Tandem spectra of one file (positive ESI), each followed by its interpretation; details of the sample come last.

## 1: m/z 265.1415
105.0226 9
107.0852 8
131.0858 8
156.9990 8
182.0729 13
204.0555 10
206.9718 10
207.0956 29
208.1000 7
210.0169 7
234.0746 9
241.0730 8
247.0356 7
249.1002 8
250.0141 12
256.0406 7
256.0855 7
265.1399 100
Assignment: Composition C15H21O4+; not identified further. A better scan would help confirm this. Observed at 2.6 min.

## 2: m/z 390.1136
113.0328 43 C4H5N2O2+
140.0671 21
166.0286 31
168.0404 11 C6H6N3O3+
179.0764 12
179.0966 11
181.0429 12 C8H9N2OS+
184.0393 100
185.0441 30
186.0545 19
207.0776 24
208.0748 17
311.0970 12
319.1028 10
322.0524 12
345.2461 9
372.0912 12
390.1112 18 precursor
Assignment: [M+H]+ of C18H19N3O5S; probably cefprozil, CC=CC1=C(C(=O)O)N2C(=O)C(NC(=O)C(N)c3ccc(O)cc3)C2SC1 or a near isomer. Observed at 2.6 min.
Ranked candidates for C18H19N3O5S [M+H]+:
- cefprozil, CC=CC1=C(C(=O)O)N2C(=O)C(NC(=O)C(N)c3ccc(O)cc3)C2SC1 (76%)
- CCC1OC(=O)C2=C1CSC(C1NC(=O)C(c3ccc(O)cc3)NC1=O)N2 (8%)
- NC(C(=O)NC1C(=O)N2C(C(=O)O)=C(C3CC3)CSC12)c1ccc(O)cc1 (3%)
- C=C(C)C1=C(C(=O)O)N2C(=O)C(NC(=O)C(N)c3ccc(O)cc3)C2SC1 (3%)
- not listed (10%)

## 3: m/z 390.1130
113.0317 46
138.0312 4
140.0675 26
166.0319 7 C8H8NOS+
184.0411 100 C8H10NO2S+
185.0499 7
186.0556 5
207.0742 76 C10H11N2O3+
208.0842 7 C13H10N3+
223.0701 4 C10H11N2O4+
253.0589 5 C14H9N2O3+
356.1250 14 C18H18N3O5+ (loss of H2S)
357.1202 6
383.1767 4
388.1154 5
390.1076 12 precursor
Assignment: [M+H]+ of C18H19N3O5S; probably cefprozil, CC=CC1=C(C(=O)O)N2C(=O)C(NC(=O)C(N)c3ccc(O)cc3)C2SC1 or a near isomer. Observed at 2.6 min.
Ranked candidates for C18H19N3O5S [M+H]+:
- cefprozil, CC=CC1=C(C(=O)O)N2C(=O)C(NC(=O)C(N)c3ccc(O)cc3)C2SC1 (76%)
- not listed (24%)

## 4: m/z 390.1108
85.0364 7
113.0296 68
138.0361 9 C7H8NS+
140.0667 30
166.0295 22
181.0318 7 C9H9O2S+
184.0415 100 C8H10NO2S+
185.0429 21
186.0309 6
207.0750 59 C10H11N2O3+
234.0748 7 C12H12NO4+
238.0918 6
262.1010 6 C13H16N3OS+
287.1375 6 C16H19N2O3+
312.1356 5 C17H18N3O3+ (loss of CH2O2S)
327.0775 6 C17H15N2O3S+ (loss of CH5NO2)
356.1326 18
390.1148 31
Assignment: [M+H]+ of C18H19N3O5S; probably cefprozil, CC=CC1=C(C(=O)O)N2C(=O)C(NC(=O)C(N)c3ccc(O)cc3)C2SC1 or a near isomer. Observed at 2.6 min.
Ranked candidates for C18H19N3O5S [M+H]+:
- cefprozil, CC=CC1=C(C(=O)O)N2C(=O)C(NC(=O)C(N)c3ccc(O)cc3)C2SC1 (72%)
- not listed (28%)

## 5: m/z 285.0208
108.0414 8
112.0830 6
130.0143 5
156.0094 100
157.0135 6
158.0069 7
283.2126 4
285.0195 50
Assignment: [M+H]+ of C10H9ClN4O2S, probably Sulfachloropyridazine, Nc1ccc(S(=O)(=O)Nc2ccc(Cl)nn2)cc1. Class: Benzene and substituted derivatives. Observed at 2.6 min.
Ranked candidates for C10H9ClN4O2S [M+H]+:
- Sulfachloropyridazine, Nc1ccc(S(=O)(=O)Nc2ccc(Cl)nn2)cc1 (86%)
- Sulfaclozine, Nc1ccc(S(=O)(=O)Nc2cncc(Cl)n2)cc1 (4%)
- not listed (10%)

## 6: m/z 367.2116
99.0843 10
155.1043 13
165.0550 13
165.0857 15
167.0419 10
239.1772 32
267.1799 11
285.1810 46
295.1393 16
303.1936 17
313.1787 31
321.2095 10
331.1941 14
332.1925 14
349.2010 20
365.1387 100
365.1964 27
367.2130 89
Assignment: Tentative composition C20H31O6+. Observed at 2.9 min.

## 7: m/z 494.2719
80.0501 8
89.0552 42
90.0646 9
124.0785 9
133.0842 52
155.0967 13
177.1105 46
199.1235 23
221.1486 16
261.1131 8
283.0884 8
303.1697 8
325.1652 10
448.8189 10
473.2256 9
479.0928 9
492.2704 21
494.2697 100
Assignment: Tentative composition C26H40NO8+. This ion alone may not settle the call. Observed at 2.9 min.

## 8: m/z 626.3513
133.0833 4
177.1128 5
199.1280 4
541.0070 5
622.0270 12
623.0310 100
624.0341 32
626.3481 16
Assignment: Tentative composition C32H52NO11+. A better scan would help confirm this. Much of the strong signal is not assigned to this ion. Observed at 3.0 min.

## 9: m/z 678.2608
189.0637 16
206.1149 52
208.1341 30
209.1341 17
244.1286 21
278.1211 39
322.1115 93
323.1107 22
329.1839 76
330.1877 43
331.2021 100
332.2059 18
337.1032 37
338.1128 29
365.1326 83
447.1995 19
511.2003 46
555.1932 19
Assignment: Candidate ion formulas, none certain: C29H44NO17+ (97% of fragment height). Observed at 3.1 min.

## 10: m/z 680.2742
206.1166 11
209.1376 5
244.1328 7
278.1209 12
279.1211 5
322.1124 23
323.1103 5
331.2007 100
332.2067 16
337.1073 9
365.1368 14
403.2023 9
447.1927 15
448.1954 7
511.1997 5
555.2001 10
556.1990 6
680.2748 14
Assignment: Candidate ion formulas, none certain: C29H46NO17+ (100% of fragment height). Observed at 3.1 min.

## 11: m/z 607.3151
132.0770 7 C4H10N3O2+
180.1006 20 C10H14NO2+
221.1327 6 C17H17+
234.1225 6 C12H16N3O2+
303.1685 100 C17H23N2O3+
304.1693 25
315.1309 7
317.1455 17
337.1063 13 C20H17O5+
389.1645 6
466.1677 6
479.0943 6
482.2283 16
483.2274 12 C30H31N2O4+
522.1943 6
605.2455 8
605.2959 8
607.3198 19
Assignment: Likely formula C33H42N4O7 ([M+H]+, ion C33H43N4O7+). Class: Tetrapyrroles and derivatives. A better scan would help confirm this. Observed at 3.2 min.

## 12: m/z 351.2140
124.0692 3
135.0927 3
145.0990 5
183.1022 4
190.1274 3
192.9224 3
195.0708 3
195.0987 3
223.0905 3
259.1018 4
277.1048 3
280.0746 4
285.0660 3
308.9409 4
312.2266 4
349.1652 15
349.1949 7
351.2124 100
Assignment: Tentative composition C18H32NaO5+. A better scan would help confirm this. Observed at 3.2 min.

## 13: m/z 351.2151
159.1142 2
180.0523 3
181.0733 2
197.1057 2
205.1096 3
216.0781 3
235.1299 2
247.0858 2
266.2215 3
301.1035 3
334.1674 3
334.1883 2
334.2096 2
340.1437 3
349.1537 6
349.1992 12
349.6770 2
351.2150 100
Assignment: Tentative composition C18H32NaO5+. A better scan would help confirm this. Observed at 3.2 min.

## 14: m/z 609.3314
180.0991 47
181.0930 12 C4H13N4O4+
182.0773 12 C4H12N3O5+
303.1681 100
304.1600 9
333.1045 10 C16H17N2O6+
337.0929 8 C17H13N4O4+
394.1102 9
453.1626 9 C24H25N2O7+
482.2559 8
483.2319 9 C28H35O7+
484.2327 11 C27H34NO7+
531.6316 8
534.7280 8
585.2970 9
607.3082 15
607.3949 9
609.3261 16 precursor
Assignment: Likely formula C33H44N4O7 ([M+H]+, ion C33H45N4O7+). A better scan would help confirm this. Observed at 3.2 min.
Ranked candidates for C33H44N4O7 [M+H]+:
- CCC1=C(C)C(Cc2[nH]c(Cc3[nH]c(CC4NC(=O)C(C)=C4CCO)c(C)c3CCC(=O)O)c(CCC(=O)O)c2C)NC1=O (22%)
- CC=C1C(=O)NC(Cc2[nH]c(Cc3[nH]c(=CC4NC(=O)C(C)C4CC)c(=CO)c3CCC(=O)O)c(CCC(=O)O)c2C)C1C (3%)
- CCC1C(=O)NC(Cc2[nH]c(Cc3[nH]c(C=C4NC(=O)C(C)C4CC)c(C)c3CCC(=O)O)c(CCC(=O)O)c2C)C1=CO (3%)
- not listed (72%)

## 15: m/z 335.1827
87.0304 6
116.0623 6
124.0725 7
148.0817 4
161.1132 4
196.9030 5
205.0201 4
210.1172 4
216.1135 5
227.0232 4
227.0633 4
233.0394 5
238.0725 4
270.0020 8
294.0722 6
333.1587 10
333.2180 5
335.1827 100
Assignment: Tentative composition C17H28NaO5+. This ion alone may not settle the call. Observed at 3.3 min.

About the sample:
Sample origin: Homo sapiens
MS platform: maXis
Run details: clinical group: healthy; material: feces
Data set: DrugMetabolism
